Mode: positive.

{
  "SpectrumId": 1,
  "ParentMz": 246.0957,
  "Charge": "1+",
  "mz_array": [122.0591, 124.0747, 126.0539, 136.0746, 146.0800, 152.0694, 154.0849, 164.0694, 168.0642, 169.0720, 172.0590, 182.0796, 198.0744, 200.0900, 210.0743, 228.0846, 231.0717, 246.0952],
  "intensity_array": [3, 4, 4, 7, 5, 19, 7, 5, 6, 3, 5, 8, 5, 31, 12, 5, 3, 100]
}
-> Tentatively Mycosporine glycine, COC1=C(NCC(=O)O)CC(O)(CO)CC1=O (C10H15NO6, [M+H]+). Likely class: Carboxylic acids and derivatives. Observed at 54 s.
Chance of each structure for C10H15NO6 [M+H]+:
  Mycosporine glycine, COC1=C(NCC(=O)O)CC(O)(CO)CC1=O: 0.53
  something else: 0.47
Assigned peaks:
  122.0591 = C7H8NO+
  124.0747 = C7H10NO+
  126.0539 = C6H8NO2+
  136.0746 = C8H10NO+
  146.0800 = C6H12NO3+
  152.0694 = C8H10NO2+ loss of C2H6O4
  154.0849 = C8H12NO2+ loss of C2H4O4
  164.0694 = C9H10NO2+ loss of CH6O4
  168.0642 = C8H10NO3+ loss of C2H6O3
  169.0720 = C8H11NO3+•
  172.0590 = C7H10NO4+ loss of C3H6O2
  182.0796 = C9H12NO3+ loss of CH2O2 + H2O
  198.0744 = C9H12NO4+ loss of CH4O2
  200.0900 = C9H14NO4+ loss of CH2O2
  210.0743 = C10H12NO4+ loss of 2 H2O
  228.0846 = C10H14NO5+ loss of H2O
  231.0717 = C9H13NO6+•
  246.0952 = C10H16NO6+ precursor

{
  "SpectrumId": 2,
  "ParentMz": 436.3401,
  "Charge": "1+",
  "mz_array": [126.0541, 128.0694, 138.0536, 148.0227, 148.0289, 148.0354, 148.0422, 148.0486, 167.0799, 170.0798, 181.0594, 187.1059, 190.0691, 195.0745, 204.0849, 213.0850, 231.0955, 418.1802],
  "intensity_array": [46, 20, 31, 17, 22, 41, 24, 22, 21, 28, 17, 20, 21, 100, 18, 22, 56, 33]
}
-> Low-mass fragments fit 170.0798 C8H12NO3+, 167.0799 C8H11N2O2+, 138.0536 C7H8NO2+, 128.0694 C6H10NO2+, 126.0541 C6H8NO2+. Observed at 53 s.

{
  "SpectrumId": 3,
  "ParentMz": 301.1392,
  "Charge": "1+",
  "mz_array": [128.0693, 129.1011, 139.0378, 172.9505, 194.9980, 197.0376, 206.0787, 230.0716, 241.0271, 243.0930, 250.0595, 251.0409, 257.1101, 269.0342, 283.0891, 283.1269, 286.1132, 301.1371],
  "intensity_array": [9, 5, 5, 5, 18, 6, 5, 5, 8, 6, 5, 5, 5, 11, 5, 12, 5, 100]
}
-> Low-mass fragments fit 139.0378 C7H7O3+, 129.1011 C6H13N2O+, 128.0693 C6H10NO2+. Observed at 53 s.

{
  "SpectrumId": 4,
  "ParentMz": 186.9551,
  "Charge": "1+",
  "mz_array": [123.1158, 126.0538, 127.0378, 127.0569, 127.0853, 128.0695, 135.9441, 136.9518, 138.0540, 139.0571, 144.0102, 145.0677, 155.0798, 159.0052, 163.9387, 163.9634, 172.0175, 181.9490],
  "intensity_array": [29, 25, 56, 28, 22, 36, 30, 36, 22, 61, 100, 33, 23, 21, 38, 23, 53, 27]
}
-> Likely inorganic or metal-containing ion. This scan alone may not settle the call. Observed at 53 s.

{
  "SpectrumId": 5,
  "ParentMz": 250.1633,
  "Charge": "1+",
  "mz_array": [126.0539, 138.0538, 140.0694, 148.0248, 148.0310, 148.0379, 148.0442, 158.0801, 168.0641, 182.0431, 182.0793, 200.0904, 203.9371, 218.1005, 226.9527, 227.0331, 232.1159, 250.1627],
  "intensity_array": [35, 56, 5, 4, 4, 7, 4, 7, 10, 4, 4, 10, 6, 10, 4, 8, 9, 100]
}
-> Ion formula probably C11H24NO5+. The call may need more than this one scan. Observed at 57 s.

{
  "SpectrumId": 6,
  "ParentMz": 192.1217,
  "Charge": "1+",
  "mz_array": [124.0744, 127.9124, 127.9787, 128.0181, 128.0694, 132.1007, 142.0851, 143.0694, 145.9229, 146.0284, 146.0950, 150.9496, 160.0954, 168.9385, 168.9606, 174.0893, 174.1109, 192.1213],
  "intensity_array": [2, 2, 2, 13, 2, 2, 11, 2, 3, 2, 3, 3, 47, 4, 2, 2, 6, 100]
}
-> Likely formula C8H17NO4 ([M+H]+, ion C8H18NO4+). Observed at 56 s.
Chance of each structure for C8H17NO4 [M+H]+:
  CC(C)C(NC(C)C(O)O)C(=O)O: 0.25
  something else: 0.75
Assigned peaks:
  124.0744 = C7H10NO+ loss of CH8O3
  142.0851 = C7H12NO2+ loss of CH6O2
  160.0954 = C7H14NO3+ loss of CH4O
  174.1109 = C8H16NO3+ loss of H2O
  192.1213 = C8H18NO4+ precursor

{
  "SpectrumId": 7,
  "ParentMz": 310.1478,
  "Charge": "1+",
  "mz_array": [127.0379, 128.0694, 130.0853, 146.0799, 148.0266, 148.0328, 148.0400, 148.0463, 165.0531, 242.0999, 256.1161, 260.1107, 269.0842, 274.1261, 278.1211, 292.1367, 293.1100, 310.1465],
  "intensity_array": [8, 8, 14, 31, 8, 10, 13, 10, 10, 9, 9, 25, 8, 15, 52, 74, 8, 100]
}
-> Likely formula C12H23NO8 ([M+H]+, ion C12H24NO8+). This scan alone may not settle the call. Observed at 56 s.
Assigned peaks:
  127.0379 = C6H7O3+
  128.0694 = C6H10NO2+
  130.0853 = C6H12NO2+
  146.0799 = C6H12NO3+
  165.0531 = C9H9O3+
  242.0999 = C11H16NO5+ loss of CH8O3
  256.1161 = C12H18NO5+ loss of 3 H2O
  260.1107 = C11H18NO6+ loss of CH6O2
  274.1261 = C12H20NO6+ loss of 2 H2O
  278.1211 = C11H20NO7+ loss of CH4O
  292.1367 = C12H22NO7+ loss of H2O
  310.1465 = C12H24NO8+ precursor

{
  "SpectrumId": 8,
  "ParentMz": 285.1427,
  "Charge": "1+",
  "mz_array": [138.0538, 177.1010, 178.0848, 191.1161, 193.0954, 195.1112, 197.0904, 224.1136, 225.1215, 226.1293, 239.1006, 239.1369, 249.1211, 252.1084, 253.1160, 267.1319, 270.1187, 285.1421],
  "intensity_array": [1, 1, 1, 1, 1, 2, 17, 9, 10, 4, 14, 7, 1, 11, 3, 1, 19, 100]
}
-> Likely Palythene, CC=CNC1=C(OC)C(=NCC(=O)O)CC(O)(CO)C1 (C13H20N2O5, [M+H]+). Likely class: Carboxylic acids and derivatives. Observed at 57 s.
Chance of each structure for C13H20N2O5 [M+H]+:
  Palythene, CC=CNC1=C(OC)C(=NCC(=O)O)CC(O)(CO)C1: 0.76
  something else: 0.24
Assigned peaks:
  138.0538 = C7H8NO2+
  178.0848 = C10H12NO2+
  193.0954 = C10H13N2O2+ loss of C3H8O3
  195.1112 = C10H15N2O2+ loss of C3H6O3
  197.0904 = C9H13N2O3+ loss of C4H8O2
  224.1136 = C11H16N2O3+•
  225.1215 = C11H17N2O3+ (*N=C1CC(O)(CO)CC(NC=CC)=C1OC)
  226.1293 = C11H18N2O3+•
  239.1006 = C11H15N2O4+ loss of C2H6O
  239.1369 = C12H19N2O3+ loss of CH2O2
  249.1211 = C13H17N2O3+ loss of 2 H2O
  252.1084 = C12H16N2O4+•
  253.1160 = C12H17N2O4+ loss of CH4O
  267.1319 = C13H19N2O4+ loss of H2O
  270.1187 = C12H18N2O5+•
  285.1421 = C13H21N2O5+ precursor

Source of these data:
Listed for the study as a whole: Synechococcus, environmental samples
Mass spectrometer: Orbitrap Fusion
Preparation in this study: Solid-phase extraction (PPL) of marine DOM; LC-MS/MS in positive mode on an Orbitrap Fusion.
Run details: method: positive mode MS2, Orbitrap Fusion; material: marine DOM (PPL extract)
Dataset: DOM Interlab-LCMS 2021 - lab20
MassIVE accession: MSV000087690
